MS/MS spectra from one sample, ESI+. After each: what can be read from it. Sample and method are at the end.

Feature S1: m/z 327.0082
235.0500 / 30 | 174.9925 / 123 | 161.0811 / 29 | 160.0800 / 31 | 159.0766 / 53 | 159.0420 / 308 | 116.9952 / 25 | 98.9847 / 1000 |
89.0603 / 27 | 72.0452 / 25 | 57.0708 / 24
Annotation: Best ion formula, uncertain: C9H19Cl3O4P+. Elutes at 1.1 min. Energy setting: 27.5.

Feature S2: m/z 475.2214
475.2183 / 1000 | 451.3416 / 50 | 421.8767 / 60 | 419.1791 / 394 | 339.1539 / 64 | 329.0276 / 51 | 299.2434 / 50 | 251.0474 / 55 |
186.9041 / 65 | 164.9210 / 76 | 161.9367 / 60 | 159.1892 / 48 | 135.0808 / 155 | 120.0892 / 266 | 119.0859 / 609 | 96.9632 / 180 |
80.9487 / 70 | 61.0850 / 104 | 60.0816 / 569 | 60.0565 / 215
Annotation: By mass alone: 135.0808 C9H11O+, 119.0859 C9H11+. Elutes at 1.1 min. Energy setting: 27.5.

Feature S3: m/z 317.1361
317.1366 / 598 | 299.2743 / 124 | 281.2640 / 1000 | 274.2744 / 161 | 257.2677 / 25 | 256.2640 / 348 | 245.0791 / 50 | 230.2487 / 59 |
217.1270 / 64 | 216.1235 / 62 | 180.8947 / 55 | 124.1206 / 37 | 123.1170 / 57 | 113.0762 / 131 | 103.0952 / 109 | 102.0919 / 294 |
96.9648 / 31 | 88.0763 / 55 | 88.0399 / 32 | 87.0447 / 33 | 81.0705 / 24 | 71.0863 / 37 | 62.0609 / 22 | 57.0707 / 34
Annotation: By mass alone: 123.1170 C9H15+, 102.0919 C5H12NO+, 88.0763 C4H10NO+. Elutes at 1.1 min. Energy setting: 27.5.

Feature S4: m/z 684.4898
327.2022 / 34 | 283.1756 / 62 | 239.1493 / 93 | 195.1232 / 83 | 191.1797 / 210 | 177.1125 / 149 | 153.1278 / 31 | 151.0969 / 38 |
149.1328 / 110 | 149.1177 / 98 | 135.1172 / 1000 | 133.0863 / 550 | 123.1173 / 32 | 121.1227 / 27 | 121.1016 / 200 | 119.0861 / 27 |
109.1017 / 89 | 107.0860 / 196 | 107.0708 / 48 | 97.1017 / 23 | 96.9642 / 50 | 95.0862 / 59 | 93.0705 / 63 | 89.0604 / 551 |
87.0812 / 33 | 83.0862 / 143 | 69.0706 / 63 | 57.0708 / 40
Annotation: Likely formula C34H66O12 ([M+NH4]+, ion C34H70NO12+). Estimated probability 0.70. Elutes at 1.2 min. Energy setting: 27.5.
Ranked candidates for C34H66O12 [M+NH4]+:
CC(C)CC(C)(C#CC(C)(CC(C)C)OCCOCCOCCOCCOCCO)OCCOCCOCCOCCOCCO: 0.35
not listed: 0.65
Annotated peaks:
69.0706 = C5H9+
83.0862 = C6H11+
89.0604 = C4H9O2+
93.0705 = C7H9+
95.0862 = C7H11+
107.0708 = C4H11O3+
107.0860 = C8H11+
109.1017 = C8H13+
121.1016 = C9H13+
133.0863 = C6H13O3+
135.1172 = C10H15+
149.1177 = C7H17O3+
149.1328 = C11H17+
177.1125 = C8H17O4+
191.1797 = C14H23+
195.1232 = C8H19O5+
239.1493 = C10H23O6+
283.1756 = C12H27O7+

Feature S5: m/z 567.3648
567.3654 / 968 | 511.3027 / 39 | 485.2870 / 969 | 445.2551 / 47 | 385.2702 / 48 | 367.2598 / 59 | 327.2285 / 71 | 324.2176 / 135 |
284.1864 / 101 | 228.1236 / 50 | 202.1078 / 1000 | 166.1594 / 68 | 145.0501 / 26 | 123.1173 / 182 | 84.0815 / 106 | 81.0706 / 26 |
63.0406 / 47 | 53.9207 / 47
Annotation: Likely formula C30H50N2O8 ([M+H]+, ion C30H51N2O8+). Estimated probability 0.74. Elutes at 1.2 min. Energy setting: 27.5.
Annotated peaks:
84.0815 = C5H10N+
123.1173 = C9H15+
166.1594 = C11H20N+
202.1078 = C9H16NO4+
228.1236 = C11H18NO4+
284.1864 = C15H26NO4+
324.2176 = C18H30NO4+
327.2285 = C17H31N2O4+
367.2598 = C20H35N2O4+
385.2702 = C20H37N2O5+
445.2551 = C21H37N2O8+
485.2870 = C24H41N2O8+
567.3654 = precursor

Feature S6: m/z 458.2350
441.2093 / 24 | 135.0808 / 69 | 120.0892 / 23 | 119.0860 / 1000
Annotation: Candidate ion formulas, none certain: C17H36N3O11+ 0.20. By mass alone: 135.0808 C9H11O+, 119.0860 C9H11+. Elutes at 1.2 min. Energy setting: 27.5.

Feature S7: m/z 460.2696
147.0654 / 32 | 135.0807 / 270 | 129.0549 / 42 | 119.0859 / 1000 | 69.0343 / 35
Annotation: Candidate ion formulas, none certain: C26H38NO6+ 0.64. Assuming C26H38NO6+: fragment formulas: 135.0807 C9H11O+, 129.0549 C6H9O3+, 119.0859 C9H11+. Elutes at 1.1 min. Energy setting: 27.5.

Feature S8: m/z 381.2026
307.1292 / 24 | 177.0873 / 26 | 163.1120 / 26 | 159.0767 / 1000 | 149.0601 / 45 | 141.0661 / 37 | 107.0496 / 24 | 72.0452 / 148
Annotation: Likely formula C19H28N2O6 ([M+H]+, ion C19H29N2O6+). Estimated probability 0.77. Elutes at 1.1 min. Energy setting: 27.5.
Annotated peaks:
72.0452 = C3H6NO+
149.0601 = C9H9O2+
159.0767 = C6H11N2O3+

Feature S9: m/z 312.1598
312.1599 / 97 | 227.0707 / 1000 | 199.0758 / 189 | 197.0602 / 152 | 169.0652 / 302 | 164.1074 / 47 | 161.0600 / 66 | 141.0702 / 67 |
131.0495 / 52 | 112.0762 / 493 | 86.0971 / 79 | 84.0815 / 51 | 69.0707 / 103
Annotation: Likely Piperettine, O=C(C=CC=CC=Cc1ccc2c(c1)OCO2)N1CCCCC1 (C19H21NO3, [M+H]+). Class: Benzodioxoles. Estimated probability 0.72. Elutes at 1.2 min. Energy setting: 27.5.
Ranked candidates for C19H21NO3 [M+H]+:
Piperettine, O=C(C=CC=CC=Cc1ccc2c(c1)OCO2)N1CCCCC1: 0.72
not listed: 0.28
Annotated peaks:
69.0707 = C5H9+
84.0815 = C5H10N+ tetrahydropyridinium (piperidine type)
86.0971 = C5H12N+ from *N1CCCCC1
112.0762 = C6H10NO+ from *C(=O)N1CCCCC1
131.0495 = C9H7O+
141.0702 = C11H9+
161.0600 = C10H9O2+
164.1074 = C10H14NO+ from *C=CC=CC(=O)N1CCCCC1
169.0652 = C12H9O+
197.0602 = C13H9O2+
199.0758 = C13H11O2+ from *C=CC=CC=Cc1ccc2c(c1)OCO2
227.0707 = C14H11O3+ from *C(=O)C=CC=CC=Cc1ccc2c(c1)OCO2
312.1599 = precursor

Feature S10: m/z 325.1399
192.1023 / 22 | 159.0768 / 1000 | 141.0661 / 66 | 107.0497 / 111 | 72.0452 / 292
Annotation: Likely formula C15H20N2O6 ([M+H]+, ion C15H21N2O6+). Estimated probability 0.85. Elutes at 1.1 min. Energy setting: 27.5.
Annotated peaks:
72.0452 = C3H6NO+
107.0497 = C7H7O+
141.0661 = C6H9N2O2+
159.0768 = C6H11N2O3+

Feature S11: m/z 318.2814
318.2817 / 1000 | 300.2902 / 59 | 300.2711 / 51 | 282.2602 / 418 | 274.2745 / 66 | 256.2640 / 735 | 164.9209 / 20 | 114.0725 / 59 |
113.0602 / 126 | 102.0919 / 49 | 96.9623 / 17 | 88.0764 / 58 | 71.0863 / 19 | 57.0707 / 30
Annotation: Candidate ion formulas, none certain: C18H37FNO2+ 0.11. Neutral losses: 2 H2O to 282.2602. By mass alone: 113.0602 C6H9O2+, 102.0919 C5H12NO+, 88.0764 C4H10NO+. The spectrum may be mixed. Elutes at 1.1 min. Energy setting: 27.5.

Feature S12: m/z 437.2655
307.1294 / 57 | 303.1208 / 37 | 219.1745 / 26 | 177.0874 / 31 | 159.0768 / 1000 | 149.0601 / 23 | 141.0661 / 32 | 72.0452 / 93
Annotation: Likely formula C23H36N2O6 ([M+H]+, ion C23H37N2O6+). Estimated probability 0.87. The spectrum may be mixed. Elutes at 1.1 min. Energy setting: 27.5.
Ranked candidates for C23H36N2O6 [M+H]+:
CC(C)(C)c1cc(CCC(=O)OCCNC(=O)C(=O)NCCO)cc(C(C)(C)C)c1O (in silico): 0.20
not listed: 0.80
Annotated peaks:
72.0452 = C3H6NO+
159.0768 = C6H11N2O3+
307.1294 = C15H19N2O5+

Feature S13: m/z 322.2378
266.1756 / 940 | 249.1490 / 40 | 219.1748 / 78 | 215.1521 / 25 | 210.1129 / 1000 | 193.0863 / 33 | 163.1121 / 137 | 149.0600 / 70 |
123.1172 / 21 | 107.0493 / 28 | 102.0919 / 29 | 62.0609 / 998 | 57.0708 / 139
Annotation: [M+H]+ of C19H31NO3; a weak lead is CC(C)(C)c1cc(CCC(=O)NCCO)cc(C(C)(C)C)c1O or something close to it. Estimated probability 0.51. Elutes at 1.1 min. Energy setting: 27.5.
Ranked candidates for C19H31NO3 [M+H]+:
CC(C)(C)c1cc(CCC(=O)NCCO)cc(C(C)(C)C)c1O: 0.40
CC(C)(C)c1cc(CCC(=O)OCCN)cc(C(C)(C)C)c1O (in silico): 0.05
not listed: 0.55
Annotated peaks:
57.0708 = C4H9+
62.0609 = C2H8NO+
149.0600 = C9H9O2+
163.1121 = C11H15O+
210.1129 = C11H16NO3+
219.1748 = C15H23O+
266.1756 = C15H24NO3+

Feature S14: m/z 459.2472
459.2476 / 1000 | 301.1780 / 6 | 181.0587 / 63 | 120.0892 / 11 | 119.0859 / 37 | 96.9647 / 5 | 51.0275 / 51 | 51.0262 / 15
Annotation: Likely formula C23H36N2O6 ([M+Na]+, ion C23H36N2NaO6+). Estimated probability 0.78. Elutes at 1.1 min. Energy setting: 27.5.
Annotated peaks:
119.0859 = C9H11+
181.0587 = C6H10N2NaO3+
301.1780 = C17H26NaO3+
459.2476 = precursor

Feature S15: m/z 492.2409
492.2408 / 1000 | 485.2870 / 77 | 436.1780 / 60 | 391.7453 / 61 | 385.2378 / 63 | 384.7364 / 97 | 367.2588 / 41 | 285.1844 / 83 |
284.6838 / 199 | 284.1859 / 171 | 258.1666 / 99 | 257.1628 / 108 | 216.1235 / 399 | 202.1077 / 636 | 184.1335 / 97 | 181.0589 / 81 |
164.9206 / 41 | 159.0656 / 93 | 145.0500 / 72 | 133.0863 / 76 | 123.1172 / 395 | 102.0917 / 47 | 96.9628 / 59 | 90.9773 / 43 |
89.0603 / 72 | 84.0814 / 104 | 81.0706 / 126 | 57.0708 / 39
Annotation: By mass alone: 159.0656 C7H11O4+, 145.0500 C6H9O4+, 133.0863 C6H13O3+, 123.1172 C9H15+, 102.0917 C5H12NO+, 89.0603 C4H9O2+, 84.0814 C5H10N+, 81.0706 C6H9+. Elutes at 1.1 min. Energy setting: 27.5.

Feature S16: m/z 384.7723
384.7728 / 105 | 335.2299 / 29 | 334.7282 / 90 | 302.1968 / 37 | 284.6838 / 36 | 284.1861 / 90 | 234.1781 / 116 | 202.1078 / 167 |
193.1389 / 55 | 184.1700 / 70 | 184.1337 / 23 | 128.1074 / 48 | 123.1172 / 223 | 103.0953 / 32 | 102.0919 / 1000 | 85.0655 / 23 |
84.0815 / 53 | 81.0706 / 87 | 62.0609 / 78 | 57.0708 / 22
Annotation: Reads as multiply charged ion. This ion alone may not settle the call. Estimated probability 0.90. Elutes at 1.1 min. Energy setting: 27.5.

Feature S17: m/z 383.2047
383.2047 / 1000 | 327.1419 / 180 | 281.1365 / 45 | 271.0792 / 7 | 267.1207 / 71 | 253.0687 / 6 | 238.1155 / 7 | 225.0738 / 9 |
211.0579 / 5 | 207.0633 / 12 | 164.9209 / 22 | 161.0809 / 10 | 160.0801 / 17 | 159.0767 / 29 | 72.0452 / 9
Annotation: Likely Tributyl citrate, CCCCOC(=O)CC(O)(CC(=O)OCCCC)C(=O)OCCCC (C18H32O7, [M+Na]+). Class: Carboxylic acids and derivatives. Estimated probability 0.86. Elutes at 1.1 min. Energy setting: 27.5.
Ranked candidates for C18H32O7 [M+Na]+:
Tributyl citrate, CCCCOC(=O)CC(O)(CC(=O)OCCCC)C(=O)OCCCC: 0.86
tris(2-methylpropyl) 2-hydroxypropane-1,2,3-tricarboxylate, CC(C)COC(=O)CC(O)(CC(=O)OCC(C)C)C(=O)OCC(C)C: 0.06
not listed: 0.08
Annotated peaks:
161.0809 = C7H13O4+
207.0633 = C9H12NaO4+
225.0738 = C9H14NaO5+
267.1207 = C12H20NaO5+
281.1365 = C13H22NaO5+
327.1419 = C14H24NaO7+
383.2047 = precursor

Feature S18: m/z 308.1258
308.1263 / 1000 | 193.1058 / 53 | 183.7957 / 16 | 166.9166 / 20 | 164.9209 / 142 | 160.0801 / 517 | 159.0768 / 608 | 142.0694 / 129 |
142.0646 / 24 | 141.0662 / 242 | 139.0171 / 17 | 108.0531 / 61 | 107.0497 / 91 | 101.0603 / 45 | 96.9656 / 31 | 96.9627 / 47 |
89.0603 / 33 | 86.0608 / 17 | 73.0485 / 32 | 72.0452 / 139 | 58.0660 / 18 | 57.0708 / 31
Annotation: Composition C17H19NNaO3+; not identified further. This ion alone may not settle the call. Elutes at 1.1 min. Energy setting: 27.5.

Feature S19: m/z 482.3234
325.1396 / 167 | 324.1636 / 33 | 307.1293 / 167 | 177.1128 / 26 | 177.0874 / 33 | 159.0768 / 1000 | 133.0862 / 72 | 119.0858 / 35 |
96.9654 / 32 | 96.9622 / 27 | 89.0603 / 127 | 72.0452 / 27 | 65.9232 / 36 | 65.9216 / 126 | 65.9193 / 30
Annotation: Candidate ion formulas, none certain: C25H44N3O6+ 0.58. The first would be C25H43N3O6 as [M+H]+. Assuming C25H44N3O6+: assigned ions: 325.1396 C15H21N2O6+, 159.0768 C6H11N2O3+. Elutes at 1.1 min. Energy setting: 27.5.

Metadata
Organism or sample type: Homo sapiens
Mass spectrometer: Thermo Q Exactive Orbitrap
Preparation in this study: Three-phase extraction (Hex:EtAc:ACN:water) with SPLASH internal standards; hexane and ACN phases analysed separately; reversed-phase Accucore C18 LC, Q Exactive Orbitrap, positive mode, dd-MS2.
Run details: extract: acetonitrile phase (polar lipids); material: adipose tissue; clinical group: healthy; chromatography: Reversed phase; Thermo Accucore C18 (150 x 2.1mm,2.6um); extraction phase: ACN
Data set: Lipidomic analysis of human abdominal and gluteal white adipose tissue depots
